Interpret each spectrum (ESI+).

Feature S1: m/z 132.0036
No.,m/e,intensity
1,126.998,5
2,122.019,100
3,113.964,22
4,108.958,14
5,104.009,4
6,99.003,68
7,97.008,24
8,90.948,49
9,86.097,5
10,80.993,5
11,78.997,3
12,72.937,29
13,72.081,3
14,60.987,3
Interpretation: Reads as inorganic or metal-containing ion. This scan alone may not settle the call. tR 10.5 min.

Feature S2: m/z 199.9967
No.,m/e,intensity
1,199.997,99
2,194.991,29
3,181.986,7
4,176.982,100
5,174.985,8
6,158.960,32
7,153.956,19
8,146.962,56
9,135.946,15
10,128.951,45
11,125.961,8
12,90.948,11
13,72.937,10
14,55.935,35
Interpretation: Reads as inorganic or metal-containing ion. tR 11.8 min.

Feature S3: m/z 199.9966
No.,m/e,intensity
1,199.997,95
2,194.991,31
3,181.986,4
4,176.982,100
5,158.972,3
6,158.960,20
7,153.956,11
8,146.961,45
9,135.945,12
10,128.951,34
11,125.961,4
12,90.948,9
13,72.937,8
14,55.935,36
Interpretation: Reads as inorganic or metal-containing ion. tR 11.1 min.

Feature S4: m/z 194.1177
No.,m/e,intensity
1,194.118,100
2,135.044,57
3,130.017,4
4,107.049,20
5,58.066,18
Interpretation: Likely formula C11H16NO2 ([M]+, ion C11H16NO2+). tR 12.9 min.
Possible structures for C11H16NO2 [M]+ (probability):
- 0.52 (4-carboxyphenyl)methyl-trimethylazanium, C[N+](C)(C)Cc1ccc(C(=O)O)cc1
- 0.06 (3-carboxyphenyl)methyl-trimethylazanium, C[N+](C)(C)Cc1cccc(C(=O)O)c1
- 0.42 none of these
Annotated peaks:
- m/z 58.066 C3H8N+
- m/z 107.049 C7H7O+ loss of C4H9NO
- m/z 135.044 C8H7O2+ loss of C3H9N
- m/z 194.118 C11H16NO2+ (precursor)

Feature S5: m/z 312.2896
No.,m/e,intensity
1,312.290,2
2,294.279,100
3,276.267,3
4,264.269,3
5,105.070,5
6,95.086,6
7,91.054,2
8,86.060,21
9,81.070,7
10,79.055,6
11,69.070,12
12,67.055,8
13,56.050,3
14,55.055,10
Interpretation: A weak lead: SPB 19:2;O2, C19H37NO2, [M+H]+. tR 16.8 min.
Annotated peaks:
- m/z 55.055 C4H7+
- m/z 67.055 C5H7+
- m/z 69.070 C5H9+
- m/z 79.055 C6H7+
- m/z 81.070 C6H9+
- m/z 86.060 C4H8NO+
- m/z 95.086 C7H11+
- m/z 105.070 C8H9+
- m/z 294.279 C19H36NO+ loss of H2O
- m/z 312.290 C19H38NO2+ (precursor)

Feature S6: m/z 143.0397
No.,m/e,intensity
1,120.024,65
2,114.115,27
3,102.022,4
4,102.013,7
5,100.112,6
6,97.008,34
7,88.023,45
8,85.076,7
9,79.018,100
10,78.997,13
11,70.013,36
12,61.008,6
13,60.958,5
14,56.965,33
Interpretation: No formula scored well. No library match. tR 10.6 min.

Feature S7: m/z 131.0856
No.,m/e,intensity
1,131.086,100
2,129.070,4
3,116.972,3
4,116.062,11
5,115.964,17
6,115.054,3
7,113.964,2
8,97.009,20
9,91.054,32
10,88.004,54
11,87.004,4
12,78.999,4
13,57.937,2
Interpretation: Ion formula probably C10H11+. tR 16.8 min.

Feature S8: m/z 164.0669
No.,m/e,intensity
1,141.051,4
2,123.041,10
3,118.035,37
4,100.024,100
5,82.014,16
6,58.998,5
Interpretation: Likely magnesium adduct ion: MgC6H10N3O+. tR 15.9 min.

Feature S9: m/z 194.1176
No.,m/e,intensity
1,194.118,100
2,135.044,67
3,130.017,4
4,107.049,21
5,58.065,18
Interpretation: Likely formula C11H16NO2 ([M]+, ion C11H16NO2+). tR 13.8 min.
Possible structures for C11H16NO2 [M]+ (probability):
- 0.52 (4-carboxyphenyl)methyl-trimethylazanium, C[N+](C)(C)Cc1ccc(C(=O)O)cc1
- 0.06 (3-carboxyphenyl)methyl-trimethylazanium, C[N+](C)(C)Cc1cccc(C(=O)O)c1
- 0.42 none of these
Annotated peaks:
- m/z 58.065 C3H8N+
- m/z 107.049 C7H7O+ loss of C4H9NO
- m/z 135.044 C8H7O2+ loss of C3H9N
- m/z 194.118 C11H16NO2+ (precursor)

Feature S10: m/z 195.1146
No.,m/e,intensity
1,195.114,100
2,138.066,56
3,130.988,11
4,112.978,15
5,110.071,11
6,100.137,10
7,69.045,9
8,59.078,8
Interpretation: Fragments with one fitting formula: 69.045 C3H5N2+. No formula scored well. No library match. tR 16.1 min.

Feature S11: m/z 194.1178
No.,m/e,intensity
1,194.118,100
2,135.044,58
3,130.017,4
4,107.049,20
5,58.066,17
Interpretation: Likely formula C11H16NO2 ([M]+, ion C11H16NO2+). tR 11.0 min.
Possible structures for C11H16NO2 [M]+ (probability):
- 0.52 (4-carboxyphenyl)methyl-trimethylazanium, C[N+](C)(C)Cc1ccc(C(=O)O)cc1
- 0.06 (3-carboxyphenyl)methyl-trimethylazanium, C[N+](C)(C)Cc1cccc(C(=O)O)c1
- 0.42 none of these
Annotated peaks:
- m/z 58.066 C3H8N+
- m/z 107.049 C7H7O+ loss of C4H9NO
- m/z 135.044 C8H7O2+ loss of C3H9N
- m/z 194.118 C11H16NO2+ (precursor)

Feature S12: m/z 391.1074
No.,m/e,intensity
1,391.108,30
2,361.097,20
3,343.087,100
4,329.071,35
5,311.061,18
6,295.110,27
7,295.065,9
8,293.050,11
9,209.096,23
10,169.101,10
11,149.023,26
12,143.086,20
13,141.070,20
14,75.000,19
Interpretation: Losses from the precursor: CH2O to 361.097. Tentative formulas, best first: C16H25O7P2+, score 0.80. If right, neutral C16H24O7P2, [M+H]+. If C16H25O7P2+: fragments: 361.097 C15H23O6P2+, 343.087 C15H21O5P2+, 329.071 C14H19O5P2+, 311.061 C14H17O4P2+, 295.110 C15H20O4P+, 295.065 C14H17O3P2+, 293.050 C14H15O3P2+, 209.096 C15H13O+, 169.101 C13H13+, 149.023 C8H5O3+, 143.086 C11H11+, 141.070 C11H9+. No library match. tR 16.9 min.

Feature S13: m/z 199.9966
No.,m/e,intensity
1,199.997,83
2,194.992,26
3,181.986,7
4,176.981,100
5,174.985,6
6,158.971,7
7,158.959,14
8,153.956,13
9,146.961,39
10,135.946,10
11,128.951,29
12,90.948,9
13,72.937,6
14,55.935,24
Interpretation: Reads as inorganic or metal-containing ion. tR 10.6 min.

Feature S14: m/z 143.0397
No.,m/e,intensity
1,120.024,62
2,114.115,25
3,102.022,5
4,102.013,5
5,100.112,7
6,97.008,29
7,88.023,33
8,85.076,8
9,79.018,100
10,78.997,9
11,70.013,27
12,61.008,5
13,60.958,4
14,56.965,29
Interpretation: No formula scored well. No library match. tR 11.0 min.

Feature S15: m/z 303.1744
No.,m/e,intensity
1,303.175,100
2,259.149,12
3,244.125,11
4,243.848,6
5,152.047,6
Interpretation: Ion formula probably C22H23O+. tR 17.2 min.
Possible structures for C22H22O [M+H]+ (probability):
- 0.37 Cc1cc(C=C2C=CC(=O)C=C2)c2c(C)ccc(C(C)C)cc1-2
- 0.63 none of these
Annotated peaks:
- m/z 244.125 C19H16+•
- m/z 259.149 C20H19+ loss of C2H4O
- m/z 303.175 C22H23O+ (precursor)

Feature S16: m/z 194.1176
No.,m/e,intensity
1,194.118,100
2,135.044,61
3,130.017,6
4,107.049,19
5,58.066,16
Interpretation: Likely formula C11H16NO2 ([M]+, ion C11H16NO2+). tR 15.5 min.
Possible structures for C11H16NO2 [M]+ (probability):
- 0.52 (4-carboxyphenyl)methyl-trimethylazanium, C[N+](C)(C)Cc1ccc(C(=O)O)cc1
- 0.06 (3-carboxyphenyl)methyl-trimethylazanium, C[N+](C)(C)Cc1cccc(C(=O)O)c1
- 0.42 none of these
Annotated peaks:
- m/z 58.066 C3H8N+
- m/z 107.049 C7H7O+ loss of C4H9NO
- m/z 135.044 C8H7O2+ loss of C3H9N
- m/z 194.118 C11H16NO2+ (precursor)

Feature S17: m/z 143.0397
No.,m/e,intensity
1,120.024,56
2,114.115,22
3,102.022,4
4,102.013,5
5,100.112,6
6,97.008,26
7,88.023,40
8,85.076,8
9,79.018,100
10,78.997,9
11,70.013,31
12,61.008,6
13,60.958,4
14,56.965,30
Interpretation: No formula scored well. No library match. tR 11.5 min.

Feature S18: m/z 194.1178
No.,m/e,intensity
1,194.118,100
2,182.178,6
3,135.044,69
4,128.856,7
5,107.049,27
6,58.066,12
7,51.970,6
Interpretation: Likely formula C11H16NO2 ([M]+, ion C11H16NO2+). tR 16.0 min.
Possible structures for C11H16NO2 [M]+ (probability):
- 0.51 (4-carboxyphenyl)methyl-trimethylazanium, C[N+](C)(C)Cc1ccc(C(=O)O)cc1
- 0.06 (3-carboxyphenyl)methyl-trimethylazanium, C[N+](C)(C)Cc1cccc(C(=O)O)c1
- 0.43 none of these
Annotated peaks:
- m/z 58.066 C3H8N+
- m/z 107.049 C7H7O+ loss of C4H9NO
- m/z 135.044 C8H7O2+ loss of C3H9N
- m/z 194.118 C11H16NO2+ (precursor)

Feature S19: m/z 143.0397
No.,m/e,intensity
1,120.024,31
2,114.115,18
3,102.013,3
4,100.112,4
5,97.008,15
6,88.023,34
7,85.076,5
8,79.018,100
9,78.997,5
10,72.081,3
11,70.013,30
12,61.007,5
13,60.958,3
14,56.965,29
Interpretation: No formula scored well. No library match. tR 12.6 min.

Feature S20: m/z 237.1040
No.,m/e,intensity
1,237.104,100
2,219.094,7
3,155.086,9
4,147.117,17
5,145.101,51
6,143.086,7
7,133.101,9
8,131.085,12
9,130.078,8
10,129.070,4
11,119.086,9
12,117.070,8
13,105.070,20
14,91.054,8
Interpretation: Losses from the precursor: H2O to 219.094. Tentative formulas, best first: C14H18ClO+, score 0.64; C13H18O2P+, score 0.27. If C14H18ClO+: main product ions: 219.094 C14H16Cl+, 155.086 C12H11+, 147.117 C11H15+, 145.101 C11H13+, 143.086 C11H11+, 133.101 C10H13+, 131.085 C10H11+, 129.070 C10H9+, 119.086 C9H11+, 117.070 C9H9+, 105.070 C8H9+, 91.054 C7H7+. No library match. tR 17.1 min.

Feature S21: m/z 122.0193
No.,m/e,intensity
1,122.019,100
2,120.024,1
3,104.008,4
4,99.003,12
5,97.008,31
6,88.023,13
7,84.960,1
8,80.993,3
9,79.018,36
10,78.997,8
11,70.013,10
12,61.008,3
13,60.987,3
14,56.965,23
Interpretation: Losses from the precursor: H2O to 104.008. No formula scored well. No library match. tR 11.2 min.

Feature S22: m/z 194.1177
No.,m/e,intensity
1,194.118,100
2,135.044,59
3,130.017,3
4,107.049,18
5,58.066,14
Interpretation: Likely formula C11H16NO2 ([M]+, ion C11H16NO2+). tR 11.5 min.
Possible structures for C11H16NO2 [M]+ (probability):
- 0.52 (4-carboxyphenyl)methyl-trimethylazanium, C[N+](C)(C)Cc1ccc(C(=O)O)cc1
- 0.06 (3-carboxyphenyl)methyl-trimethylazanium, C[N+](C)(C)Cc1cccc(C(=O)O)c1
- 0.42 none of these
Annotated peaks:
- m/z 58.066 C3H8N+
- m/z 107.049 C7H7O+ loss of C4H9NO
- m/z 135.044 C8H7O2+ loss of C3H9N
- m/z 194.118 C11H16NO2+ (precursor)

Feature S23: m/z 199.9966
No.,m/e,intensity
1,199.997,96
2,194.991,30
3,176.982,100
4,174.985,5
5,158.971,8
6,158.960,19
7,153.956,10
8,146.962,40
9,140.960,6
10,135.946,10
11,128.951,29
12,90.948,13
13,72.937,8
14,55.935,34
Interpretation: Reads as inorganic or metal-containing ion. tR 10.2 min.

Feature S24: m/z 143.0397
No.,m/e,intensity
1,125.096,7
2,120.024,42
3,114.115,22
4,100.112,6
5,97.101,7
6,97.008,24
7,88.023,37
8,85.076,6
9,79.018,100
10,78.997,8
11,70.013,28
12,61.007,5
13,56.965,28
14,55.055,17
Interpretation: No formula scored well. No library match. tR 11.9 min.

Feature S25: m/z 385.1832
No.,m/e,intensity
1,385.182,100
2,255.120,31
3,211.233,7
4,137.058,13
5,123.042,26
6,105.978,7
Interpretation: Ion formula probably C17H30NaO8+. tR 16.7 min.
Annotated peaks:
- m/z 123.042 C5H8NaO2+
- m/z 137.058 C6H10NaO2+
- m/z 255.120 C11H20NaO5+
- m/z 385.182 C17H30NaO8+ (precursor)

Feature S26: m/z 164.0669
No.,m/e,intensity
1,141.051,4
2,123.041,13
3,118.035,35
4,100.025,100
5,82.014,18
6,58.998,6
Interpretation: Likely magnesium adduct ion: MgC6H10N3O+. tR 16.3 min.

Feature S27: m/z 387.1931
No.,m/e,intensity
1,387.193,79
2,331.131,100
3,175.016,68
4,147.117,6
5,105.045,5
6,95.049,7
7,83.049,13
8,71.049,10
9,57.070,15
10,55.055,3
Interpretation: Ion formula probably C21H27N2O5+. tR 17.4 min.

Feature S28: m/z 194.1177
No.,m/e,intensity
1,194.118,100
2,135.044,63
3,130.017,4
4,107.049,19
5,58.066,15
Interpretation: Likely formula C11H16NO2 ([M]+, ion C11H16NO2+). tR 15.0 min.
Possible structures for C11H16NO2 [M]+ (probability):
- 0.52 (4-carboxyphenyl)methyl-trimethylazanium, C[N+](C)(C)Cc1ccc(C(=O)O)cc1
- 0.06 (3-carboxyphenyl)methyl-trimethylazanium, C[N+](C)(C)Cc1cccc(C(=O)O)c1
- 0.42 none of these
Annotated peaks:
- m/z 58.066 C3H8N+
- m/z 107.049 C7H7O+ loss of C4H9NO
- m/z 135.044 C8H7O2+ loss of C3H9N
- m/z 194.118 C11H16NO2+ (precursor)

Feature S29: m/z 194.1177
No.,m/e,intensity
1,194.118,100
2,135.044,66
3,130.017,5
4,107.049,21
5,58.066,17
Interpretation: Likely formula C11H16NO2 ([M]+, ion C11H16NO2+). tR 12.5 min.
Possible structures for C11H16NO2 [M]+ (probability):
- 0.52 (4-carboxyphenyl)methyl-trimethylazanium, C[N+](C)(C)Cc1ccc(C(=O)O)cc1
- 0.06 (3-carboxyphenyl)methyl-trimethylazanium, C[N+](C)(C)Cc1cccc(C(=O)O)c1
- 0.42 none of these
Annotated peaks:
- m/z 58.066 C3H8N+
- m/z 107.049 C7H7O+ loss of C4H9NO
- m/z 135.044 C8H7O2+ loss of C3H9N
- m/z 194.118 C11H16NO2+ (precursor)

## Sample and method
Organism or sample type: Camellia sinensis
Mass spectrometer: Thermo Q-Exactive Focus
Material: dark tea leaves
Project: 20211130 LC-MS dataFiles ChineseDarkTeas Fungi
Keywords: Chinese dark teas, fungi
Repository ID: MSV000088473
